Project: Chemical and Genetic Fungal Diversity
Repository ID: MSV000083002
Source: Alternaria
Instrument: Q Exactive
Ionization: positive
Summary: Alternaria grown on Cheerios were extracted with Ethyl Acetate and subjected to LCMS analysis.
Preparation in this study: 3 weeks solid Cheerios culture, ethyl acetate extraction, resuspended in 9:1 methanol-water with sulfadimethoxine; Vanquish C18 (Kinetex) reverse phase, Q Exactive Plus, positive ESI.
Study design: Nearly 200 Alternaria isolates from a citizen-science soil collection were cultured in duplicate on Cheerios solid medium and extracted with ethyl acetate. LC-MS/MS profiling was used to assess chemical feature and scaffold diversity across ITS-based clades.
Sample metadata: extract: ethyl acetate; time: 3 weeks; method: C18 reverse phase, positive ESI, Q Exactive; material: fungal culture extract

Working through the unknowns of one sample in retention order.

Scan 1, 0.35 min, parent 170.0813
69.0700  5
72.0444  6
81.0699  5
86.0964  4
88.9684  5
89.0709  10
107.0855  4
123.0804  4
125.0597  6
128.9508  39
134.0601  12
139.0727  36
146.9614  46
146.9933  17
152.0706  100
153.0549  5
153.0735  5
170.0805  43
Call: Likely formula C8H11NO3 ([M+H]+, ion C8H12NO3+).

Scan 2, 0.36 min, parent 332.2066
81.0699  44 C6H9+
95.0492  57 C6H7O+
95.0856  54 C7H11+
107.0857  41 C8H11+
109.1013  100 C8H13+
121.1012  39 C9H13+
123.0440  61 C7H7O2+
135.1169  44 C10H15+
141.0547  57 C7H9O3+
149.0599  38 C9H9O2+
189.1640  40 C14H21+
191.1796  45 C14H23+
268.0493  29
286.0594  33
291.0656  37
295.2058  47
313.2162  61
314.2197  24
Call: Likely formula C16H26O6 ([M+NH4]+, ion C16H30NO6+).

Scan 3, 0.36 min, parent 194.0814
67.0178  9 C4H3O+
69.0700  9 C5H9+
81.0699  28 C6H9+
109.0648  24 C7H9O+
112.0757  14 C6H10NO+
122.0964  14 C8H12N+
128.0342  8 C5H6NO3+
133.0648  8 C9H9O+
135.0441  12 C8H7O2+
137.0598  58 C8H9O2+
140.0343  13 C6H6NO3+
144.9975  10
150.0914  27 C9H12NO+
151.0755  9 C9H11O2+
153.0909  8
172.9921  22
178.0863  100
179.0701  9
Call: The ion is C10H12NO3+. A better scan would help confirm this.

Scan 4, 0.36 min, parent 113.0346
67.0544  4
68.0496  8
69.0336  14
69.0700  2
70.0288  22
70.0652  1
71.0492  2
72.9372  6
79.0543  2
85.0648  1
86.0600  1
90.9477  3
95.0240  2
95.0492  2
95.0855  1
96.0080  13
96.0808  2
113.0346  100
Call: Likely Uracil, O=c1cc[nH]c(=O)[nH]1 (C4H4N2O2, [M+H]+).

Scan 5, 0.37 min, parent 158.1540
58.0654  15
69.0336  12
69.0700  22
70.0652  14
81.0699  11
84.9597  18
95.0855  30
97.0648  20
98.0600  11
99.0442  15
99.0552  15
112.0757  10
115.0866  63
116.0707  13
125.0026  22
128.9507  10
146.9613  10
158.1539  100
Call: Ion formula probably C9H20NO+.

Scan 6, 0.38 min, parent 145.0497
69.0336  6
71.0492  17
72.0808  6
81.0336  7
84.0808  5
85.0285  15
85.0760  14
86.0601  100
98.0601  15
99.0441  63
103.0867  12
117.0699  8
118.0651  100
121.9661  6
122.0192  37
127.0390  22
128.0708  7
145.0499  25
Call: The ion is C6H9O4+. Much of the strong signal is not assigned to this ion.

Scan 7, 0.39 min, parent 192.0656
81.0699  5
95.0492  5 C6H7O+
99.0442  4 C5H7O2+
105.0698  4 C8H9+
108.0443  9 C6H6NO+
121.1012  5
128.9507  6
131.0855  6
133.1012  7
135.1168  5
146.9615  6
147.1170  5
150.0545  5 C8H8NO2+
151.0390  15 C8H7O3+
161.0595  7
174.0551  95 C10H8NO2+
175.0584  5
192.0665  100 precursor
Call: Likely formula C10H9NO3 ([M+H]+, ion C10H10NO3+).

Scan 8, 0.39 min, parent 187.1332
57.0702  88 C4H9+
58.0735  15
67.0544  55 C5H7+
81.0699  26 C6H9+
85.0284  47 C4H5O2+
85.0648  15 C5H9O+
88.0215  13
95.0855  16 C7H11+
102.0550  71
102.0914  76
103.0946  14
109.1012  100 C8H13+
123.0804  23 C8H11O+
127.0387  13
145.0650  12
159.0804  14
170.0810  15
173.1173  33 C9H17O3+
Call: Likely formula C10H18O3 ([M+H]+, ion C10H19O3+).

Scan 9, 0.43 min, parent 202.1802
57.0702  2 C4H9+
62.0603  10 C2H8NO+
81.0700  2 C6H9+
86.0964  5 C5H12N+
95.0856  2 C7H11+
96.0444  2
102.0914  30 C5H12NO+
112.0394  2
113.0233  2
114.0550  4
124.0394  2
125.0233  2
139.0729  3
142.0499  6
144.0807  4
157.0970  2
160.0608  2
202.1803  100 precursor
Call: Likely 4-Hydroxy-1-(2-hydroxyethyl)-2,2,6,6-tetramethylpiperidine, CC1(C)CC(O)CC(C)(C)N1CCO (C11H23NO2, [M+H]+).
Possible structures for C11H23NO2 [M+H]+ (probability): 79% 4-Hydroxy-1-(2-hydroxyethyl)-2,2,6,6-tetramethylpiperidine, CC1(C)CC(O)CC(C)(C)N1CCO; 21% other

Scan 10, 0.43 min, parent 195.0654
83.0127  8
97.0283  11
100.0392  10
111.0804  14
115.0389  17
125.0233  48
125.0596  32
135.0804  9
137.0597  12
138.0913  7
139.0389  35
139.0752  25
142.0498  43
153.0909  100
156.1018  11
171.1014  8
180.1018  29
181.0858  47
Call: Likely formula C10H10O4 ([M+H]+, ion C10H11O4+). Much of the strong signal is not assigned to this ion.

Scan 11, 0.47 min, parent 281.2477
55.0546  16 C4H7+
57.0702  21 C4H9+
67.0544  17 C5H7+
69.0700  53 C5H9+
81.0699  37 C6H9+
83.0855  52 C6H11+
95.0855  36 C7H11+
97.1012  56 C7H13+
109.1012  27 C8H13+
111.1168  29 C8H15+
123.1168  16 C9H15+
133.1013  20 C10H13+
136.0618  100
147.1169  19 C11H15+
149.1325  16 C11H17+
161.1325  17
245.2264  45 C18H29+
263.2369  35 C18H31O+
Call: The ion is C18H33O2+.

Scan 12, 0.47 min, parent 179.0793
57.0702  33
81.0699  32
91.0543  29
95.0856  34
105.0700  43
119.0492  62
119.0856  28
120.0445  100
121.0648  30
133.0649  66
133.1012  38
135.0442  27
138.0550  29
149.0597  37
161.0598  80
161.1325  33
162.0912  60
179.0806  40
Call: Ion formula probably C7H12N2NaO2+. Another ion of the same compound would help confirm this.

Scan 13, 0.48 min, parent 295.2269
67.0544  29 C5H7+
69.0700  22 C5H9+
79.0543  19 C6H7+
81.0335  17 C5H5O+
81.0699  34 C6H9+
93.0699  31 C7H9+
95.0492  23 C6H7O+
95.0855  20 C7H11+
107.0855  25 C8H11+
109.1012  20 C8H13+
121.1012  16 C9H13+
133.1013  20 C10H13+
136.0618  18
147.1169  16 C11H15+
151.1118  55 C10H15O+
161.1324  18 C12H17+
179.1430  15 C12H19O+
277.2162  100 C18H29O2+
Call: Tentatively the lipid FA 18:3;O (C18H30O3, [M+H]+).

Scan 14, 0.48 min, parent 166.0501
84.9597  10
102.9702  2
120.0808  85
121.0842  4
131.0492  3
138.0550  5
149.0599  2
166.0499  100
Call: Ion formula probably C8H8NO3+. A better scan would help confirm this.

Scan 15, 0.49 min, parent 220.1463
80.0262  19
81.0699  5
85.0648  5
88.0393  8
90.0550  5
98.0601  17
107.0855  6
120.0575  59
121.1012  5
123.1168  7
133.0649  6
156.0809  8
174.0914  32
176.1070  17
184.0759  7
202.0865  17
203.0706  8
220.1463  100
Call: Ion formula probably C11H23ClNO+. A better scan would help confirm this.
